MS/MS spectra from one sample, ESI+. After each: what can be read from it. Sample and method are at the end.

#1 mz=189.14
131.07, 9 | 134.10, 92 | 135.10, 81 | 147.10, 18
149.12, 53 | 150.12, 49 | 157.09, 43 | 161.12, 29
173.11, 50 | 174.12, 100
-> Best ion formula, uncertain: C12H17N2+. A better scan would help confirm this. It comes off at 9.6 min.

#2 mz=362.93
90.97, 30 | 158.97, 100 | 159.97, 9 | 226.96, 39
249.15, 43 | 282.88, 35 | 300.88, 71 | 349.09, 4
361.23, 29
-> Reads as inorganic or metal-containing ion. Estimated probability 0.65. It comes off at 9.5 min.

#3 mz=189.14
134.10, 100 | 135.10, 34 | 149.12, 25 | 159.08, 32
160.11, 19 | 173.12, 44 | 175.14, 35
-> Peaks explained: 160.11 C11H14N+, 134.10 C9H12N+. Composition C12H17N2+; not identified further. It comes off at 9.3 min.

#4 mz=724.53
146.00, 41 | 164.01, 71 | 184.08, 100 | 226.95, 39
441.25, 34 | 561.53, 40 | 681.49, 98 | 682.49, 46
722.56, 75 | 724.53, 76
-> Best ion formula, uncertain: C39H76NNaO7P+. This ion alone may not settle the call. It comes off at 9.9 min.

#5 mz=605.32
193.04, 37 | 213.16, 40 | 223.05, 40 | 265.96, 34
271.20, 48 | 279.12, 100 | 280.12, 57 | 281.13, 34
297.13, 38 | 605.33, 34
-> Best ion formula, uncertain: C33H51O6P2+. A better scan would help confirm this. It comes off at 10.3 min.

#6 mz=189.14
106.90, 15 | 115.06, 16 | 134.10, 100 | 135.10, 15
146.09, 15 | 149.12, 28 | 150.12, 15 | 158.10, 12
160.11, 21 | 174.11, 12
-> Best ion formula, uncertain: C12H17N2+. A better scan would help confirm this. Estimated probability 0.71. It comes off at 9.8 min.
Possible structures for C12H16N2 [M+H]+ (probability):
- 2-(N,2,4,6-tetramethylanilino)acetonitrile, Cc1cc(C)c(N(C)CC#N)c(C)c1, p=19%
- something else, p=81%

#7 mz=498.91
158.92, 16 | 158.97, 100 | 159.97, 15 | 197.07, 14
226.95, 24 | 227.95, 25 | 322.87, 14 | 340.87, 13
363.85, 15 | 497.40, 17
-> Reads as inorganic or metal-containing ion. Estimated probability 0.65. It comes off at 9.3 min.

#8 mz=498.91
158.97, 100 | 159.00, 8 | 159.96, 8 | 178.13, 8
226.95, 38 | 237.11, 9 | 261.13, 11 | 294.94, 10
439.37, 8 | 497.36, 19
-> Reads as inorganic or metal-containing ion. A better scan would help confirm this. Estimated probability 0.75. It comes off at 10.4 min.

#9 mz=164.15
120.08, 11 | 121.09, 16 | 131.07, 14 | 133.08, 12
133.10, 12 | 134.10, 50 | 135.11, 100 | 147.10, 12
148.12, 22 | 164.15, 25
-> C11H18N+; most likely C11H17N as [M+H]+. No structure assigned. A better scan would help confirm this. Estimated probability 0.79. It comes off at 9.3 min.

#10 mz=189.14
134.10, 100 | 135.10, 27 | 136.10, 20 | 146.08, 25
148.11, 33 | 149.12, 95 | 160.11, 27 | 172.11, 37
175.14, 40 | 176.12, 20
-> Composition C12H17N2+; not identified further. A better scan would help confirm this. It comes off at 10.4 min.

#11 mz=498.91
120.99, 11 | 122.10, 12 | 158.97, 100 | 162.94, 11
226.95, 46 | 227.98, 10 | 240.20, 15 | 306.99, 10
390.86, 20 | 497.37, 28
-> Reads as inorganic or metal-containing ion. A better scan would help confirm this. Estimated probability 0.75. It comes off at 10.4 min.

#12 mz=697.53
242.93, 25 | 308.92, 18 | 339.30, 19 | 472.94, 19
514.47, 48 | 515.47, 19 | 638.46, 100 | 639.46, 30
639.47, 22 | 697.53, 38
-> Best ion formula, uncertain: C37H75N2NaO6P+. This ion alone may not settle the call. It comes off at 9.7 min.

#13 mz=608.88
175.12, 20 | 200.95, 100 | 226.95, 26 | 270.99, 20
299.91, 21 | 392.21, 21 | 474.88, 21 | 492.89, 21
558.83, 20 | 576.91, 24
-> Reads as inorganic or metal-containing ion. Estimated probability 0.65. It comes off at 10.0 min.

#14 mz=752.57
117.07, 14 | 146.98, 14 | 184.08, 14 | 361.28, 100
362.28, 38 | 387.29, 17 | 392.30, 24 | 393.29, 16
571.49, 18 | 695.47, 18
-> Fragments: 392.30 C20H43NO4P+, 361.28 C23H37O3+, 184.08 C5H15NO4P+. Best ion formula, uncertain: C43H79NO7P+. It comes off at 9.4 min.

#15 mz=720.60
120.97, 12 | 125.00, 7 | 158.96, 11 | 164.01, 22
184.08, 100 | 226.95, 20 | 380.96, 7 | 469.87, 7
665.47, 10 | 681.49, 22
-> Likely the lipid PC O-32:0 (C40H82NO7P, [M+H]+). Estimated probability 0.75. It comes off at 10.0 min.

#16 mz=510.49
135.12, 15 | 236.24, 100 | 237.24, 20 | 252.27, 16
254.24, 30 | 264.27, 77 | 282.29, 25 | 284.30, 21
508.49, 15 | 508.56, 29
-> Composition C32H64NO3+; not identified further. A better scan would help confirm this. It comes off at 10.3 min.

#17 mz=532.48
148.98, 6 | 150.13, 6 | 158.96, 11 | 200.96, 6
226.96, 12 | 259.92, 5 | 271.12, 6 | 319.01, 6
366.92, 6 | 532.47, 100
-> Composition C32H63NNaO3+; not identified further. This ion alone may not settle the call. It comes off at 10.2 min.

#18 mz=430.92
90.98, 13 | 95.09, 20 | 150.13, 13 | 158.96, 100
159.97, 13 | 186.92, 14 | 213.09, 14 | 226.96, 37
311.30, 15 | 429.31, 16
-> Reads as inorganic or metal-containing ion. Estimated probability 0.80. It comes off at 9.7 min.

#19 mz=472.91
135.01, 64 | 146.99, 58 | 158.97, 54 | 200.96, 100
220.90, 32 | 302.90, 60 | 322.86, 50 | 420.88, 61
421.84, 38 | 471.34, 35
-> Reads as inorganic or metal-containing ion. Estimated probability 0.65. It comes off at 9.6 min.

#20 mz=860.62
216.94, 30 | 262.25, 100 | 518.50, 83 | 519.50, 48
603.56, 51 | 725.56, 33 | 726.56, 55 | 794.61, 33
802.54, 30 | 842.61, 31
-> Composition C46H86NO13+; not identified further. A better scan would help confirm this. It comes off at 8.8 min.

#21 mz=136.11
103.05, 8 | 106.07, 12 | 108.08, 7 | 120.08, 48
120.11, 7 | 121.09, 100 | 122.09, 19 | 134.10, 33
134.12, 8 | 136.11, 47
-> Composition C9H14N+; not identified further. A better scan would help confirm this. Estimated probability 0.98. It comes off at 9.6 min.

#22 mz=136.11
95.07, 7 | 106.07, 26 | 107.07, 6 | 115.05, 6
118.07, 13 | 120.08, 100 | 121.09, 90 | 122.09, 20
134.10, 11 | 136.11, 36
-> Fragment formulas: 120.08 C8H10N+, 106.07 C7H8N+. Composition C9H14N+; not identified further. It comes off at 10.2 min.

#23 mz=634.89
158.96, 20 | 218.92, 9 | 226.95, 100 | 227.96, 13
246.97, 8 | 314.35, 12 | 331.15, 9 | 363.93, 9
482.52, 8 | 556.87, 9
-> Reads as inorganic or metal-containing ion. Estimated probability 0.65. It comes off at 10.4 min.

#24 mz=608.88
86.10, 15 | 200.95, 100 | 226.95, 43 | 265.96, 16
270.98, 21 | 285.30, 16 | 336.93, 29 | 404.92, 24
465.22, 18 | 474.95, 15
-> Reads as inorganic or metal-containing ion. Estimated probability 0.65. It comes off at 10.1 min.

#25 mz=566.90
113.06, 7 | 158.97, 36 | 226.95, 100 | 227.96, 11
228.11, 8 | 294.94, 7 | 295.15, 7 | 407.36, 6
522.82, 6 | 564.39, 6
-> Reads as inorganic or metal-containing ion. Estimated probability 0.80. It comes off at 9.9 min.

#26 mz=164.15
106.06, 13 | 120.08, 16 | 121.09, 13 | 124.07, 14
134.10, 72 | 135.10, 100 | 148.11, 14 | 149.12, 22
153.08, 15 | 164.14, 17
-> C11H18N+; most likely C11H17N as [M+H]+. No structure assigned. A better scan would help confirm this. Estimated probability 0.91. It comes off at 9.9 min.

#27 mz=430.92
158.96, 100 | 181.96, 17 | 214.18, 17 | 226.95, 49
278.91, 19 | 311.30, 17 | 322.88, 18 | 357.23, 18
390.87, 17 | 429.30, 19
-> Reads as inorganic or metal-containing ion. A better scan would help confirm this. Estimated probability 0.78. It comes off at 9.8 min.

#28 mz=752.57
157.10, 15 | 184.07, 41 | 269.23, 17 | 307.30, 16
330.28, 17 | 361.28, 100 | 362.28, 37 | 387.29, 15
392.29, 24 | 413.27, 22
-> Best ion formula, uncertain: C43H79NO7P+. Class: Glycerophospholipids. A better scan would help confirm this. Estimated probability 0.74. It comes off at 9.2 min.

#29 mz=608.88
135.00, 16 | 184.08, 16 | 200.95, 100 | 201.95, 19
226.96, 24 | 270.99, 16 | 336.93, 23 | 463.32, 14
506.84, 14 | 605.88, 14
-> Reads as inorganic or metal-containing ion. Estimated probability 0.65. It comes off at 9.7 min.

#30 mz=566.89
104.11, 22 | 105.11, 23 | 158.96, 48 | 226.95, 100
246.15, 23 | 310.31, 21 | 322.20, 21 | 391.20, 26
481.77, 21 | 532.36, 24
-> Probably not a sample metabolite as such: salt cluster ion, C8O8F12Na5+. A better scan would help confirm this. Estimated probability 0.84. It comes off at 9.4 min.

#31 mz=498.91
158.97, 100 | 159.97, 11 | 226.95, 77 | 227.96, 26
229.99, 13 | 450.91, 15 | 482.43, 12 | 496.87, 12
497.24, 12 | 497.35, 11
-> Reads as inorganic or metal-containing ion. A better scan would help confirm this. Estimated probability 0.72. It comes off at 9.9 min.

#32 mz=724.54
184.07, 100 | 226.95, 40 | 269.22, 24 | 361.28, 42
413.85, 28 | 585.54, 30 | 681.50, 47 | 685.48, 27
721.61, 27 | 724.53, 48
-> Best ion formula, uncertain: C39H76NNaO7P+. This ion alone may not settle the call. It comes off at 9.7 min.

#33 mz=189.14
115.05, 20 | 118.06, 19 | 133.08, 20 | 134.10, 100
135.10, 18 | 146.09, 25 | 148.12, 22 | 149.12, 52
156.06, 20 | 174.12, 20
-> Best ion formula, uncertain: C12H17N2+. It comes off at 9.7 min.

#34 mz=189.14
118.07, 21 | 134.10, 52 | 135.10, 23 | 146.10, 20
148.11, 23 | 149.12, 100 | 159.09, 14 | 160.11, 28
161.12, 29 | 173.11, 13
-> Assigned ions: 159.09 C10H11N2+, 148.11 C10H14N+. C12H17N2+; most likely C12H16N2 as [M+H]+. No structure assigned. It comes off at 10.5 min.

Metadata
Species: Homo sapiens
Mass spectrometer: maXis
This injection: material: sputum; clinical group: cystic fibrosis; extract: ethyl acetate then methanol; method: Bruker maXis qTOF, positive mode, LC-MS/MS
Data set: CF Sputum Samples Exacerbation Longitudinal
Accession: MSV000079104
